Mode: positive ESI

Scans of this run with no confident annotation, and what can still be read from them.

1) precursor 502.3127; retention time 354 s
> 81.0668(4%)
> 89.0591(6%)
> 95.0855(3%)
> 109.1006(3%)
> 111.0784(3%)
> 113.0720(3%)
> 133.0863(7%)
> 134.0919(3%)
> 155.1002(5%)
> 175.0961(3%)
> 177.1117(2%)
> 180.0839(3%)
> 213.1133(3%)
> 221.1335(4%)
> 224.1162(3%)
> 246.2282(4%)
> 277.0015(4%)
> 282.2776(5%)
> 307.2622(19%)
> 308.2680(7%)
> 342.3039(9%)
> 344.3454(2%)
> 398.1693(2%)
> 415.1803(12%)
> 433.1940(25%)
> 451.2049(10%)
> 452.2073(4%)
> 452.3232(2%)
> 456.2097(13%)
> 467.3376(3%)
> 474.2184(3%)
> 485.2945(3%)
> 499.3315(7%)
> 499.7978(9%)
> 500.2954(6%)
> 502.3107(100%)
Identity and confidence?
Ion formula probably C27H45NNaO6+. This scan alone may not settle the call.

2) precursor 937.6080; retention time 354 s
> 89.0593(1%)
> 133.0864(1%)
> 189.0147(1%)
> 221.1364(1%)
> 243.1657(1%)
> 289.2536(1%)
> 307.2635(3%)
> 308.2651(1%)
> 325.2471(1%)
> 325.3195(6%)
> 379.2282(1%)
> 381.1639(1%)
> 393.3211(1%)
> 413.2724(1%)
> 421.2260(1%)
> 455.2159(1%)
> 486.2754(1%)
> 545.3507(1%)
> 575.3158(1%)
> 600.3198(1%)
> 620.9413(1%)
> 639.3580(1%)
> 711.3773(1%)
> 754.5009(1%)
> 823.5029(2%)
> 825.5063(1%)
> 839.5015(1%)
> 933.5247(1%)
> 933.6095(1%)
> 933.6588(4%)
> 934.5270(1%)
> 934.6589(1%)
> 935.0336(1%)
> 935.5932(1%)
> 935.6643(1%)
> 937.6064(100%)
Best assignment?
Low-mass fragments fit 133.0864 C6H13O3+, 89.0593 C4H9O2+. No confident formula. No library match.

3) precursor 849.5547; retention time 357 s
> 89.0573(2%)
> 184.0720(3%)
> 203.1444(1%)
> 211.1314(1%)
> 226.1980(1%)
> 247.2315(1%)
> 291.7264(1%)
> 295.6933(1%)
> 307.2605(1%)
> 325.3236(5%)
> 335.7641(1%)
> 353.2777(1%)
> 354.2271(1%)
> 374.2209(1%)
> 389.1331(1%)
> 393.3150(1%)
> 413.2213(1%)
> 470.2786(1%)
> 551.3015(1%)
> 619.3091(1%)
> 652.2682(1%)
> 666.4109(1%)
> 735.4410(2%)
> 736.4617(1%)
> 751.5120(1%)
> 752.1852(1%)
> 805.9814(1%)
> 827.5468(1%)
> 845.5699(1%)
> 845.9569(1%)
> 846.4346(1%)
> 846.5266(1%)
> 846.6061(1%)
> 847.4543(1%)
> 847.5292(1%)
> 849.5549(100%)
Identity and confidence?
No confident formula. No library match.

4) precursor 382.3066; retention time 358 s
> 83.0842(3%)
> 89.0474(2%)
> 91.0540(3%)
> 109.1048(2%)
> 127.0485(35%)
> 127.1103(3%)
> 144.0761(100%) = C5H10N3O2+
> 145.0812(5%)
> 145.1058(2%)
> 146.0831(2%)
> 159.1242(3%)
> 171.0107(8%)
> 185.0840(2%)
> 199.1472(2%)
> 203.1070(3%)
> 239.2452(3%)
> 243.2077(2%)
> 245.7572(2%)
> 254.2563(2%)
> 274.1762(2%)
> 281.3088(2%)
> 282.2783(5%) = C18H36NO+
> 308.2939(2%)
> 326.3069(2%)
> 328.2138(3%)
> 341.2193(13%)
> 347.9775(2%)
> 350.3185(2%)
> 352.6877(2%)
> 357.1932(2%)
> 359.2258(15%)
> 360.2432(2%)
> 363.3219(2%)
> 367.3329(3%)
> 380.3399(2%)
> 382.3078(30%) = precursor
Identity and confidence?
Ion formula probably C21H40N3O3+. This scan alone may not settle the call. Estimated probability 0.81.

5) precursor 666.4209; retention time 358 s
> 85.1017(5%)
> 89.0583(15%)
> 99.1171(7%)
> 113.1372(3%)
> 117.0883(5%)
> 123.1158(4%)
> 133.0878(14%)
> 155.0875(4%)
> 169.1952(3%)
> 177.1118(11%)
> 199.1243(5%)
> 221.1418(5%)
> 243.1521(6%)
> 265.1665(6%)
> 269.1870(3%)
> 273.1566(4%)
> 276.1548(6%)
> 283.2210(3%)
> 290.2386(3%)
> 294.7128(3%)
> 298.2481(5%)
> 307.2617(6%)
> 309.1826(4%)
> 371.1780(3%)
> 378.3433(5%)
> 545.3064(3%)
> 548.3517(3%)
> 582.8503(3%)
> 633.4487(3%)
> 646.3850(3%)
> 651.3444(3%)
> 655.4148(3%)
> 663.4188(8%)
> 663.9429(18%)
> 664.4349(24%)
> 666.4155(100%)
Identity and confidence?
Low-mass fragments fit 169.1952 C12H25+, 99.1171 C7H15+, 85.1017 C6H13+. No confident formula. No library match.

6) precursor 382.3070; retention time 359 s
> 81.0644(2%)
> 85.0984(1%)
> 87.0565(1%)
> 91.0527(3%)
> 99.1090(1%)
> 125.1307(2%)
> 127.0496(35%) = C5H7N2O2+
> 128.0526(3%)
> 144.0767(100%) = C5H10N3O2+
> 145.0769(7%)
> 155.1463(1%)
> 175.1048(1%)
> 185.0295(1%)
> 233.1948(1%)
> 234.1528(1%)
> 239.2350(2%)
> 279.1743(1%)
> 282.2814(2%)
> 283.2897(1%)
> 303.1475(1%)
> 323.2078(1%)
> 341.2163(4%)
> 342.2247(2%)
> 359.2239(7%)
> 360.2146(1%)
> 361.2309(1%)
> 365.2783(2%)
> 382.3050(46%) = precursor
What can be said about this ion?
Ion formula probably C21H40N3O3+. This scan alone may not settle the call. Estimated probability 0.79.

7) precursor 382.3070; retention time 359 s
> 81.0687(1%)
> 97.1021(2%)
> 99.0690(1%)
> 109.1000(2%)
> 114.0549(2%)
> 126.0661(2%)
> 127.0244(1%)
> 127.0496(15%) = C5H7N2O2+
> 127.0765(1%)
> 128.0542(1%)
> 131.0881(2%)
> 137.1275(1%)
> 144.0766(100%) = C5H10N3O2+
> 145.0813(3%)
> 147.1178(1%)
> 159.1140(1%)
> 185.0787(1%)
> 196.0819(1%)
> 199.0424(1%)
> 220.1475(1%)
> 229.1416(1%)
> 239.2440(2%)
> 282.2822(1%)
> 282.8002(1%)
> 288.9836(1%)
> 303.2061(1%)
> 341.1748(1%)
> 341.2144(9%)
> 342.2256(1%)
> 359.2278(8%)
> 361.2122(1%)
> 364.3024(2%)
> 365.2727(1%)
> 366.2813(1%)
> 367.2977(2%)
> 382.3069(42%) = precursor
What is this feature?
Ion formula probably C21H40N3O3+. This scan alone may not settle the call. Estimated probability 0.79.

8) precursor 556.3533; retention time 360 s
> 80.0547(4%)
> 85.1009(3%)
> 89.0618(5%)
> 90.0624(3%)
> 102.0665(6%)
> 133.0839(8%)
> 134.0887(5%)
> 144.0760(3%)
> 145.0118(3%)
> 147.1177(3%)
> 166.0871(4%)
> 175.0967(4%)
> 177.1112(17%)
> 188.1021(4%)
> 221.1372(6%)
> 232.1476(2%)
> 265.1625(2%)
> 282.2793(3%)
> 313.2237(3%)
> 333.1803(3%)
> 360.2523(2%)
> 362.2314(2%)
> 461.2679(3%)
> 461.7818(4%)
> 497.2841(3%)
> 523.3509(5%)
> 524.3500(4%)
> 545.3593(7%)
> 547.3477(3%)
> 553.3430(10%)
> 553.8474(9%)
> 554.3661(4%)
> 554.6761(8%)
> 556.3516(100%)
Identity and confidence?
Low-mass fragments fit 144.0760 C5H10N3O2+, 85.1009 C6H13+. No confident formula. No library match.

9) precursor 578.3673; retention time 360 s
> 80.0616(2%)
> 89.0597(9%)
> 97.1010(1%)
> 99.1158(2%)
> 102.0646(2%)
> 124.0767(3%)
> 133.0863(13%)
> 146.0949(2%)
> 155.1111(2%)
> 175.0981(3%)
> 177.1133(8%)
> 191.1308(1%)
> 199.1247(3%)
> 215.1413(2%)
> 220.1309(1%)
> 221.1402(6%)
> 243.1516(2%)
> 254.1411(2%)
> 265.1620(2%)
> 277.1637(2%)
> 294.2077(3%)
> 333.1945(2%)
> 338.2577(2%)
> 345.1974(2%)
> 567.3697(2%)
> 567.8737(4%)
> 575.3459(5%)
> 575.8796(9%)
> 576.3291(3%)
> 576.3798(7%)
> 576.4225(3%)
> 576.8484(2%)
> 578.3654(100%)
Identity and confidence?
Low-mass fragments fit 133.0863 C6H13O3+, 97.1010 C7H13+, 89.0597 C4H9O2+. No confident formula. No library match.

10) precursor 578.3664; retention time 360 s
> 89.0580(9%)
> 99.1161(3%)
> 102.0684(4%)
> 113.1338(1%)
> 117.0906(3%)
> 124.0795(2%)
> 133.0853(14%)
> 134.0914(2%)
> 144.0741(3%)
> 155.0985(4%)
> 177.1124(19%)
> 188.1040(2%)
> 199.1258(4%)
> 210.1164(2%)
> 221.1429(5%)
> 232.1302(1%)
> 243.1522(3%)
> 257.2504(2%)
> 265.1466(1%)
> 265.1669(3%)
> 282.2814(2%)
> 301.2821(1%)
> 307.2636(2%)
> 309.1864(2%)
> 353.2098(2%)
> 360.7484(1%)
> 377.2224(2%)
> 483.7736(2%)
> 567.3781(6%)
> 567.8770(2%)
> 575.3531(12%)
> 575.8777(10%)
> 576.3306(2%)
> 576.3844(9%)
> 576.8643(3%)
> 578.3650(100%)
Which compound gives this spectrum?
Low-mass fragments fit 117.0906 C6H13O2+, 99.1161 C7H15+. No confident formula. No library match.

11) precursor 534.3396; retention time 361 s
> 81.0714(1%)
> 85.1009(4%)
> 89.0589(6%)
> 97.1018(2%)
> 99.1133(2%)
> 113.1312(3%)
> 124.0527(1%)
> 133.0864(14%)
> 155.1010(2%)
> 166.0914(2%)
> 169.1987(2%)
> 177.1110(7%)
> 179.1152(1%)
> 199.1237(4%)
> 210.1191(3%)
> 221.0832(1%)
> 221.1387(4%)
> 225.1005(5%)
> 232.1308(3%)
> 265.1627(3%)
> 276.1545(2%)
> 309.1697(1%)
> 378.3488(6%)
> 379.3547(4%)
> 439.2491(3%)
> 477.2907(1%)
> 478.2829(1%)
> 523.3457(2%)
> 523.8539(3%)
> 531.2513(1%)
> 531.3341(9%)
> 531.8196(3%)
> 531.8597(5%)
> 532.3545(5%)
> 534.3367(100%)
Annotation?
Low-mass fragments fit 133.0864 C6H13O3+, 89.0589 C4H9O2+, 85.1009 C6H13+. No confident formula. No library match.

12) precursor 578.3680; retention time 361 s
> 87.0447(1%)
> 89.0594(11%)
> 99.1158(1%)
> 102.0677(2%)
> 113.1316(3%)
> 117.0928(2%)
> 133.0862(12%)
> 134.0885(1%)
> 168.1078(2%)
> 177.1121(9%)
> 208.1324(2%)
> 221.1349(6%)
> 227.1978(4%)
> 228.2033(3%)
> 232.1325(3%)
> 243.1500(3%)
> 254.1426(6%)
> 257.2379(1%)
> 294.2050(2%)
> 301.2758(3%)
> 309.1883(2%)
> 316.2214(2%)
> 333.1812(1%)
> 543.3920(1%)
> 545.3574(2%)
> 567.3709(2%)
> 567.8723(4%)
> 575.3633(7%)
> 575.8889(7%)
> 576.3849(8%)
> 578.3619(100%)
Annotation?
Low-mass fragments fit 133.0862 C6H13O3+, 113.1316 C8H17+, 89.0594 C4H9O2+. No confident formula. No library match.

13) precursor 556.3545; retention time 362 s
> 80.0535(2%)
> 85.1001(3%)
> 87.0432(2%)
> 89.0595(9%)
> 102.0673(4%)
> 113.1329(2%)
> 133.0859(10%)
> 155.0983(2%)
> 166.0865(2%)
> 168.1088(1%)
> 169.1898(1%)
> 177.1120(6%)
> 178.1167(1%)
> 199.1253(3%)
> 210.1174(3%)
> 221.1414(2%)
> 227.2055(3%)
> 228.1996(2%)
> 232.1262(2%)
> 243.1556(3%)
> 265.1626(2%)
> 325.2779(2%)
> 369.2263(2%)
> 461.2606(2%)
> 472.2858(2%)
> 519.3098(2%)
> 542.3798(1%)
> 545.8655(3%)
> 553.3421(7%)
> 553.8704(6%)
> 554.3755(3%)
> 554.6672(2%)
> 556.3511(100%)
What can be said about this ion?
Low-mass fragments fit 166.0865 C9H12NO2+, 133.0859 C6H13O3+, 113.1329 C8H17+, 89.0595 C4H9O2+, 87.0432 C4H7O2+. No confident formula. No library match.

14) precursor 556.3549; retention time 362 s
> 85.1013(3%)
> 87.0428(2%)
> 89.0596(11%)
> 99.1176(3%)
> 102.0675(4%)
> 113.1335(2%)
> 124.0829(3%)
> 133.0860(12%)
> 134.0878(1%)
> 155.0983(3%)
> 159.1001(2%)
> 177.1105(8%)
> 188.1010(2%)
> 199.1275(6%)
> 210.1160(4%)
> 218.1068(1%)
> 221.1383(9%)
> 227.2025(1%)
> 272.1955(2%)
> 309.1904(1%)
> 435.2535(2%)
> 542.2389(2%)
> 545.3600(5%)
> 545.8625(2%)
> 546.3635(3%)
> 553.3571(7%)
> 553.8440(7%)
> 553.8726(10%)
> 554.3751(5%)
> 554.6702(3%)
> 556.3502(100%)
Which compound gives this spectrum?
Low-mass fragments fit 133.0860 C6H13O3+, 89.0596 C4H9O2+, 85.1013 C6H13+. No confident formula. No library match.

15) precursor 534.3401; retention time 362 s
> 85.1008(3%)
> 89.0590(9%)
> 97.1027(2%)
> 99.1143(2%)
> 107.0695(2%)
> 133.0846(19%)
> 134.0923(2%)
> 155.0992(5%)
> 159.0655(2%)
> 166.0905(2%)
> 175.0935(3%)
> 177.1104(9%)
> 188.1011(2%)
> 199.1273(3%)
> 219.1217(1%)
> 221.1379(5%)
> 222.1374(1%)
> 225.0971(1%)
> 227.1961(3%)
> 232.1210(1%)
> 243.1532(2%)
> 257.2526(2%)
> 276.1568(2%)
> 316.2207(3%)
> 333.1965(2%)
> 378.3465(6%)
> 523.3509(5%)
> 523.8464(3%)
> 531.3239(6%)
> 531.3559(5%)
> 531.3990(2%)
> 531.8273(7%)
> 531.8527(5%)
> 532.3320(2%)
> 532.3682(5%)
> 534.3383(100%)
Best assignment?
Low-mass fragments fit 107.0695 C4H11O3+, 89.0590 C4H9O2+, 85.1008 C6H13+. No confident formula. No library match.

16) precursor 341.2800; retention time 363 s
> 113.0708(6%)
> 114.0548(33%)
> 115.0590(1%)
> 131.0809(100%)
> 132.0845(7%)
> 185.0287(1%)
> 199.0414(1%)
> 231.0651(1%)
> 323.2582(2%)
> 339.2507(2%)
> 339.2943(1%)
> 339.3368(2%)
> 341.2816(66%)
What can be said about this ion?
Ranked ion formulas (unconfirmed): C19H37N2O3+ (59% of fragment height). Top candidate: [M+H]+ of C19H36N2O3. Assuming C19H37N2O3+: peaks explained: 131.0809 C5H11N2O2+, 114.0548 C5H8NO2+, 113.0708 C5H9N2O+. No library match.
